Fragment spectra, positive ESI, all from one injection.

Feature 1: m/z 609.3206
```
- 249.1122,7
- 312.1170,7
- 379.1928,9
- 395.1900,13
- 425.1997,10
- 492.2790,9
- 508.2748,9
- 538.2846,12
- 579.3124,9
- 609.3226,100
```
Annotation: Tentative composition C26H46N6NaO9+. Retention 138 s.
Annotated peaks: 609.3226: C26H46N6NaO9+ precursor | 579.3124: C25H44N6NaO8+ (loss of CH2O) | 538.2846: C23H41N5NaO8+ (loss of C3H5NO) | 492.2790: C22H39N5NaO6+

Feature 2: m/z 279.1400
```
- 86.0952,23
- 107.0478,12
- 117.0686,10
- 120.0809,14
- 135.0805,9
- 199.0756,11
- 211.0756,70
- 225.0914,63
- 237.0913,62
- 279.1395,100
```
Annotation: Not annotated. Retention 139 s.

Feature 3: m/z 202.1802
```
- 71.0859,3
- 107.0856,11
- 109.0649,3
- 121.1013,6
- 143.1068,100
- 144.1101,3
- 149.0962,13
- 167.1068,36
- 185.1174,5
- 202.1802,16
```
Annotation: Likely Hexanoylcholine, CCCCCC(=O)OCC[N+](C)(C)C (C11H24NO2, [M]+). Likely class: Organonitrogen compounds. Retention 140 s.
Possible structures for C11H24NO2 [M]+ (probability): Hexanoylcholine, CCCCCC(=O)OCC[N+](C)(C)C 72% | not listed 28%
Annotated peaks: 202.1802: C11H24NO2+ precursor | 143.1068: C8H15O2+ (*CCOC(=O)CCCCC) | 107.0856: C8H11+ (loss of C3H13NO2)

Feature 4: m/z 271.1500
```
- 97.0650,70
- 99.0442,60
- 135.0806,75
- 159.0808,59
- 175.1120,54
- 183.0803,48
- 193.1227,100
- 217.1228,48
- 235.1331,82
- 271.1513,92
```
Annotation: Not annotated. Retention 141 s.

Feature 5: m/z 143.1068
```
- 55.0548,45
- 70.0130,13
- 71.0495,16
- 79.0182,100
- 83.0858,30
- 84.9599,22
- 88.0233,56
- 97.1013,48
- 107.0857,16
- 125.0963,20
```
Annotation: Composition C8H15O2+; not identified further. Possibly formed in the source. Some main peaks are unassigned, so the spectrum may be mixed. Retention 142 s.

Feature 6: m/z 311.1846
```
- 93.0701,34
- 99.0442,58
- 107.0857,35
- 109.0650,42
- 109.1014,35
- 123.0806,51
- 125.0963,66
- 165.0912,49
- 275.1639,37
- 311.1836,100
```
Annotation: Losses from the precursor: 2 H2O to 275.1639. Tentative formulas, best first: C17H27O5+, score 0.88. If C17H27O5+: peaks explained: 275.1639 C17H23O3+, 165.0912 C10H13O2+, 109.1014 C8H13+, 109.0650 C7H9O+, 107.0857 C8H11+, 99.0442 C5H7O2+, 93.0701 C7H9+. Retention 143 s.

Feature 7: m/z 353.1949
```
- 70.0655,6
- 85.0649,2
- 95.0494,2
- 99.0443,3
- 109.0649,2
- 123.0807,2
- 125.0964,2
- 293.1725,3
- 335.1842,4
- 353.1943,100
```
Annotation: Losses from the precursor: H2O to 335.1842. By mass alone: 99.0443 C5H7O2+, 95.0494 C6H7O+, 70.0655 C4H8N+. Commonly read as 70.0655 (proline immonium), though other structures fit. Tentative formulas, best first: C18H26N4NaO2+, score 0.08. Retention 143 s.

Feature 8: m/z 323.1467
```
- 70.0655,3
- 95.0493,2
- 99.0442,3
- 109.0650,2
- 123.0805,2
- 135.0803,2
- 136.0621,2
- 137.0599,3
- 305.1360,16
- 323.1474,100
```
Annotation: Losses from the precursor: H2O to 305.1360. By mass alone: 109.0650 C7H9O+, 70.0655 C4H8N+. Commonly read as 70.0655 (proline immonium), though other structures fit. Tentative formulas, best first: C12H23N2O8+, score 0.14. Retention 144 s.

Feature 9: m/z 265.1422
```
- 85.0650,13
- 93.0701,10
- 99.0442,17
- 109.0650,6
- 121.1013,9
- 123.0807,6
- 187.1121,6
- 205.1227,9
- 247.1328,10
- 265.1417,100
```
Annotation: Losses from the precursor: H2O to 247.1328. Tentative formulas, best first: C15H21O4+, score 0.90. If C15H21O4+: fragments: 247.1328 C15H19O3+, 205.1227 C13H17O2+, 187.1121 C13H15O+, 109.0650 C7H9O+, 99.0442 C5H7O2+, 93.0701 C7H9+, 85.0650 C5H9O+. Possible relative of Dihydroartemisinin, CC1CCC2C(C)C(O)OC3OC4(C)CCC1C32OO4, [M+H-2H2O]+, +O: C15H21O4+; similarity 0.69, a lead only. Retention 144 s.

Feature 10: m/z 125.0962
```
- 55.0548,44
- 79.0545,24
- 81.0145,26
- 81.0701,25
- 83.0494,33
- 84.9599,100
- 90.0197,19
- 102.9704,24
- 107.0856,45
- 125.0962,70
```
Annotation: Ion C8H13O+, likely [M+H]+ of C8H12O; structure open. Retention 145 s.
Annotated peaks: 107.0856: C8H11+ (loss of H2O) | 83.0494: C5H7O+ (loss of C3H6) | 81.0701: C6H9+ (loss of C2H4O) | 79.0545: C6H7+ (loss of C2H6O) | 55.0548: C4H7+ (loss of C4H6O)

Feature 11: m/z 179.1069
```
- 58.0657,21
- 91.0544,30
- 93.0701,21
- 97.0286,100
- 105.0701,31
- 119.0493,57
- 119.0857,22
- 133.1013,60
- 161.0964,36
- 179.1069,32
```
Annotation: Ion C11H15O2+, likely [M+H]+ of C11H14O2; structure open. Retention 145 s.
Annotated peaks: 179.1069: C11H15O2+ precursor | 161.0964: C11H13O+ (loss of H2O) | 119.0857: C9H11+ (loss of C2H4O2) | 119.0493: C8H7O+ (loss of C3H8O) | 105.0701: C8H9+ (loss of C3H6O2) | 97.0286: C5H5O2+ (loss of C6H10) | 93.0701: C7H9+ (loss of C4H6O2) | 91.0544: C7H7+ (loss of C4H8O2)

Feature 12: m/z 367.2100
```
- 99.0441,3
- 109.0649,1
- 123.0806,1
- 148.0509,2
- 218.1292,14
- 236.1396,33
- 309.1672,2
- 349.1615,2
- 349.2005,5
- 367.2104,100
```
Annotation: Tentatively delta14-9-PhytoF, CCC(O)C=CC(O)C1CC(O)C(CCCCCCCC(=O)O)O1 or a related isomer (C18H32O6, [M+Na]+). Retention 146 s.
Possible structures for C18H32O6 [M+Na]+ (probability): delta14-9-PhytoF, CCC(O)C=CC(O)C1CC(O)C(CCCCCCCC(=O)O)O1 14% | delta10-13-PhytoF, CCC1OC(C(O)C=CC(O)CCCCCCCC(=O)O)CC1O 6% | delta14-10-PhytoF, CCC(O)C=CC1OC(C(O)CCCCCCCC(=O)O)CC1O 6% | FA 18:2+4O, CCC(O)C1CC(O)C(C=CC(O)CCCCCCCC(=O)O)O1 6% | CCC(O)C1CC(O)C(CC=CCC(O)CCCCCC(=O)O)O1 5% | not listed 63%
Annotated peaks: 367.2104: C18H32NaO6+ precursor | 349.2005: C18H30NaO5+ (loss of H2O) | 309.1672: C15H26NaO5+ (loss of C3H6O) | 109.0649: C7H9O+ | 99.0441: C5H7O2+

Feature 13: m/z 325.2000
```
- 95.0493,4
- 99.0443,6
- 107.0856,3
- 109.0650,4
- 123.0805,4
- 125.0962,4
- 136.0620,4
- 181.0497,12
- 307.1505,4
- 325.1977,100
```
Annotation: Tentative formulas, best first: C18H29O5+, score 0.81. If C18H29O5+: main product ions: 181.0497 C9H9O4+, 109.0650 C7H9O+, 107.0856 C8H11+, 99.0443 C5H7O2+, 95.0493 C6H7O+. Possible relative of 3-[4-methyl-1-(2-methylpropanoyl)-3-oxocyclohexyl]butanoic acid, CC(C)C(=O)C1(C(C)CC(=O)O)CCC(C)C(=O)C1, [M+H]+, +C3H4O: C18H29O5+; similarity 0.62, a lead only. Retention 146 s.

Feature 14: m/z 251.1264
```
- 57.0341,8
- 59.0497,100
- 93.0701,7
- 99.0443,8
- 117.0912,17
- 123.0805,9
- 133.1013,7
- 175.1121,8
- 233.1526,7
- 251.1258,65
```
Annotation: Tentative formulas, best first: C14H19O4+, score 0.79. If right, neutral C14H18O4, [M+H]+. If C14H19O4+: main product ions: 175.1121 C12H15O+, 117.0912 C6H13O2+, 99.0443 C5H7O2+, 93.0701 C7H9+, 59.0497 C3H7O+, 57.0341 C3H5O+. Retention 146 s.

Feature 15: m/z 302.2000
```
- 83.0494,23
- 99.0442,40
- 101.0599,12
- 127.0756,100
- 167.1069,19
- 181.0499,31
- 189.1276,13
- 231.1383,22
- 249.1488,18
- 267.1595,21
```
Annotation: By mass alone: 83.0494 C5H7O+. Retention 147 s.

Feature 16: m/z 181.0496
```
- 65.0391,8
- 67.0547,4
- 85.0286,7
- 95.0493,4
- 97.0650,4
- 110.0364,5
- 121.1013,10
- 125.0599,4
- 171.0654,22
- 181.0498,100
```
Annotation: Tentatively Syringic acid, COc1cc(C(=O)O)cc(OC)c1O (C9H10O5, [M+H-H2O]+). Retention 147 s.
Possible structures for C9H10O5 [M+H-H2O]+ (probability): Syringic acid, COc1cc(C(=O)O)cc(OC)c1O 57% | 3-Hydroxy-4,5-dimethoxybenzoic acid, COc1cc(C(=O)O)cc(O)c1OC 5% | not listed 38%
Annotated peaks: 181.0498: C9H9O4+ precursor | 125.0599: C7H9O2+ (loss of C2O2) | 110.0364: C6H6O2+• | 97.0650: C6H9O+ (loss of C3O3) | 95.0493: C6H7O+ (loss of C3H2O3) | 85.0286: C4H5O2+ (loss of C5H4O2) | 67.0547: C5H7+ | 65.0391: C5H5+

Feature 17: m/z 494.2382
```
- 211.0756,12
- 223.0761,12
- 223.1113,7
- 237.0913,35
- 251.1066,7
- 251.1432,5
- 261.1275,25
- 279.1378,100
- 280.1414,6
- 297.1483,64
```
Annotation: Composition C25H36NO9+; not identified further. Retention 148 s.
Annotated peaks: 297.1483: C19H21O3+ | 261.1275: C19H17O+ | 251.1432: C18H19O+ | 251.1066: C17H15O2+ | 237.0913: C16H13O2+ | 223.1113: C16H15O+ | 223.0761: C15H11O2+ | 211.0756: C14H11O2+

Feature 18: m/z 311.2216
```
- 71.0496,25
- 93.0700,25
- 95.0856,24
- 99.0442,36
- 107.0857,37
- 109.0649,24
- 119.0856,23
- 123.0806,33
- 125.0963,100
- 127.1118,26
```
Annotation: Tentatively the lipid FA 18:3;O2 (C18H30O4, [M+H]+). Retention 149 s.
Annotated peaks: 127.1118: C8H15O+ | 119.0856: C9H11+ | 109.0649: C7H9O+ | 107.0857: C8H11+ | 99.0442: C5H7O2+ | 95.0856: C7H11+ | 93.0700: C7H9+ | 71.0496: C4H7O+

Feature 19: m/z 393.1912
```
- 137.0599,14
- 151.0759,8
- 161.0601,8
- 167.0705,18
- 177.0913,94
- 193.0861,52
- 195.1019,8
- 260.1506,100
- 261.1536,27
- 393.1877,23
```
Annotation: Ion C21H29O7+, likely [M+H]+ of C21H28O7; structure open. Retention 152 s.
Annotated peaks: 393.1877: C21H29O7+ precursor | 195.1019: C11H15O3+ | 193.0861: C11H13O3+ | 177.0913: C11H13O2+ | 167.0705: C9H11O3+ | 161.0601: C10H9O2+ | 151.0759: C9H11O2+ | 137.0599: C8H9O2+

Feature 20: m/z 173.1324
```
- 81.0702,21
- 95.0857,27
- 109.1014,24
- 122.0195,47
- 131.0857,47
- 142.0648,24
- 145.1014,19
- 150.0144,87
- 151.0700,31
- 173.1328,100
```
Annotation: Tentative composition C13H17+. Retention 152 s.

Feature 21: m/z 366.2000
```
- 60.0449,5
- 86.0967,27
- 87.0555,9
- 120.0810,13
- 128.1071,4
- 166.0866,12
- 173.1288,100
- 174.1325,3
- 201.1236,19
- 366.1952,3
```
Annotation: Tentatively Ser-Leu-Phe, CC(C)CC(NC(=O)C(N)CO)C(=O)NC(Cc1ccccc1)C(=O)O or a related isomer (C18H27N3O5, [M+H]+). Likely class: Polypeptides. Retention 152 s.
Possible structures for C18H27N3O5 [M+H]+ (probability): Ser-Leu-Phe, CC(C)CC(NC(=O)C(N)CO)C(=O)NC(Cc1ccccc1)C(=O)O 26% | Ser-Ile-Phe, CCC(C)C(NC(=O)C(N)CO)C(=O)NC(Cc1ccccc1)C(=O)O 7% | not listed 67%
Annotated peaks: 201.1236: C9H17N2O3+ | 173.1288: C8H17N2O2+ | 166.0866: C9H12NO2+ | 120.0810: C8H10N+ | 87.0555: C3H7N2O+ | 86.0967: C5H12N+ | 60.0449: C2H6NO+

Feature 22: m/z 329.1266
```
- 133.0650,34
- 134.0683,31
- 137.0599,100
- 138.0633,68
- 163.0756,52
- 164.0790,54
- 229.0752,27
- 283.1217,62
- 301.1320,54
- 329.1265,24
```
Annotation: Likely metal adduct ion. This scan alone may not settle the call. Retention 153 s.

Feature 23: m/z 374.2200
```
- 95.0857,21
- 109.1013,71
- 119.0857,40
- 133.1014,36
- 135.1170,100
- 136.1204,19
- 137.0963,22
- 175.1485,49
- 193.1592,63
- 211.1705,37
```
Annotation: By mass alone: 135.1170 C10H15+, 119.0857 C9H11+, 109.1013 C8H13+, 95.0857 C7H11+. Retention 154 s.

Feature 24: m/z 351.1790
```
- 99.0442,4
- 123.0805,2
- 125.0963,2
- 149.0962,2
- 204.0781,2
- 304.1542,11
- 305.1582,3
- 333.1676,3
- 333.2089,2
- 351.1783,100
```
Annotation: Ion C17H28NaO6+, likely [M+Na]+ of C17H28O6; structure open. Retention 157 s.
Annotated peaks: 351.1783: C17H28NaO6+ precursor | 333.1676: C17H26NaO5+ (loss of H2O) | 149.0962: C10H13O+ | 99.0442: C5H7O2+

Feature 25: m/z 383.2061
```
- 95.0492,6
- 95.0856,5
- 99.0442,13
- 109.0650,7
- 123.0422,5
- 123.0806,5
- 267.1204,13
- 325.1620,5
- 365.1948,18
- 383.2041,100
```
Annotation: Losses from the precursor: H2O to 365.1948. By mass alone: 109.0650 C7H9O+, 95.0856 C7H11+. Retention 157 s.

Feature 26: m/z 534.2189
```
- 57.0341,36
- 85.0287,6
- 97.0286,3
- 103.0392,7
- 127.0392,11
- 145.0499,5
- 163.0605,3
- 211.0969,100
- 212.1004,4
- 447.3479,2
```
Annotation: Ion C23H36NO13+, likely [M+NH4]+ of C23H32O13; structure open. Retention 159 s.
Annotated peaks: 211.0969: C11H15O4+ | 145.0499: C6H9O4+ | 127.0392: C6H7O3+ | 103.0392: C4H7O3+ | 85.0287: C4H5O2+ | 57.0341: C3H5O+

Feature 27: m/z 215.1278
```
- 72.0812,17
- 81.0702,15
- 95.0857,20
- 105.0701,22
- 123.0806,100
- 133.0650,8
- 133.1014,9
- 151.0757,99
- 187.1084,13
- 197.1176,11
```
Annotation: Ion C11H19O4+, likely [M+H]+ of C11H18O4; structure open. Retention 159 s.
Possible structures for C11H18O4 [M+H]+ (probability): COC(=O)CCC=CCCCC(=O)OC (in silico) 11% | dimethyl 2-(4-methylpent-4-enyl)propanedioate, C=C(C)CCCC(C(=O)OC)C(=O)OC 9% | dimethyl (Z)-3-methyloct-2-enedioate, COC(=O)C=C(C)CCCCC(=O)OC 4% | not listed 76%
Annotated peaks: 197.1176: C11H17O3+ (loss of H2O) | 151.0757: C9H11O2+ (loss of C2H8O2) | 133.0650: C9H9O+ (loss of C2H10O3) | 105.0701: C8H9+ | 95.0857: C7H11+ | 81.0702: C6H9+

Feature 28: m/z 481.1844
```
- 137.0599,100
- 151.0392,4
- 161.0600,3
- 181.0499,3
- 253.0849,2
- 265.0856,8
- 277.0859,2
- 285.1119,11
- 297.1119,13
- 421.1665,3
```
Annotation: Ion C27H29O8+, likely [M+H]+ of C27H28O8; structure open. Retention 162 s.
Annotated peaks: 297.1119: C18H17O4+ | 285.1119: C17H17O4+ | 265.0856: C17H13O3+ | 151.0392: C8H7O3+ | 137.0599: C8H9O2+

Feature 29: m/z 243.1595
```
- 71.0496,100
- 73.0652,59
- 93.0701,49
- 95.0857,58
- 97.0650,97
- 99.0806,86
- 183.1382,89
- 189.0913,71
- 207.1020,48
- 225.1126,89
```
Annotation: Ion C13H23O4+, likely [M+H]+ of C13H22O4; structure open. Retention 162 s.
Annotated peaks: 183.1382: C11H19O2+ (loss of C2H4O2) | 99.0806: C6H11O+ | 97.0650: C6H9O+ | 95.0857: C7H11+ | 93.0701: C7H9+ | 73.0652: C4H9O+ | 71.0496: C4H7O+

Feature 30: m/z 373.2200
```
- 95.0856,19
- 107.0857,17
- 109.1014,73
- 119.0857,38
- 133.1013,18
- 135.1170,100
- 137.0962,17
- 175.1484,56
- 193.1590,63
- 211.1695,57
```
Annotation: Ion C19H33O7+, likely [M+H]+ of C19H32O7; structure open. Likely class: Fatty Acyls. Retention 166 s.
Possible structures for C19H32O7 [M+H]+ (probability): CC1=CC(=O)CC(C)(C)C1CCC(C)OC1OC(CO)C(O)C(O)C1O 12% | not listed 88%
Annotated peaks: 211.1695: C13H23O2+ | 193.1590: C13H21O+ | 175.1484: C13H19+ | 137.0962: C9H13O+ | 135.1170: C10H15+ | 119.0857: C9H11+ | 109.1014: C8H13+ | 107.0857: C8H11+ | 95.0856: C7H11+

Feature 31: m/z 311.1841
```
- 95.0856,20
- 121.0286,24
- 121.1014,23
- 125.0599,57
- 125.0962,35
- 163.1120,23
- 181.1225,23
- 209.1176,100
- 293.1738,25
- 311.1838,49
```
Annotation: Tentative composition C17H27O5+. This scan alone may not settle the call. Retention 166 s.
Annotated peaks: 311.1838: C17H27O5+ precursor | 293.1738: C17H25O4+ (loss of H2O) | 209.1176: C12H17O3+ | 181.1225: C11H17O2+ | 163.1120: C11H15O+ | 125.0599: C7H9O2+ | 121.0286: C7H5O2+ | 95.0856: C7H11+

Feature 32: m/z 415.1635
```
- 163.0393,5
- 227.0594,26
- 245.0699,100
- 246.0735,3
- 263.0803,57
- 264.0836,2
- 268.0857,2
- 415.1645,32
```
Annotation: Tentative formulas, best first: C17H27N4O6S+, score 0.10. Retention 166 s.

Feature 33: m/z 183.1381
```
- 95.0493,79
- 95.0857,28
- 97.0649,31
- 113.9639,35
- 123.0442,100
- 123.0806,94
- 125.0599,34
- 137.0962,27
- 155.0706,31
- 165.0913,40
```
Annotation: Ion C11H19O2+, likely [M+H]+ of C11H18O2; structure open. Retention 168 s.
Annotated peaks: 137.0962: C9H13O+ (loss of C2H6O) | 125.0599: C7H9O2+ (loss of C4H10) | 97.0649: C6H9O+ (loss of C5H10O) | 95.0857: C7H11+ (loss of C4H8O2) | 95.0493: C6H7O+ (loss of C5H12O)

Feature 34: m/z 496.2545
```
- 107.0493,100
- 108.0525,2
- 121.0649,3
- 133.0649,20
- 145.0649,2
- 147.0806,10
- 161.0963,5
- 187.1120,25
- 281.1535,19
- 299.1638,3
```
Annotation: Tentatively OCC1OC(OC(CCc2ccc(O)cc2)CC(O)CCc2ccc(O)cc2)C(O)C(O)C1O or a related isomer (C25H34O9, [M+NH4]+). Retention 168 s.
Possible structures for C25H34O9 [M+NH4]+ (probability): OCC1OC(OC(CCc2ccc(O)cc2)CC(O)CCc2ccc(O)cc2)C(O)C(O)C1O 52% | OCC1OC(OC(CCc2ccc(O)cc2)C(O)CCCc2ccc(O)cc2)C(O)C(O)C1O 6% | not listed 42%
Annotated peaks: 187.1120: C13H15O+ | 161.0963: C11H13O+ | 147.0806: C10H11O+ | 133.0649: C9H9O+ | 107.0493: C7H7O+

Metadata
Species: Homo sapiens
Instrument: Q Exactive
Method: C18 positive ESI, Q Exactive
Extract: ethanol-water (9:1)
Material: oral cavity
Clinical group: healthy
Project: Amerindians UrbanizationGradient
MassIVE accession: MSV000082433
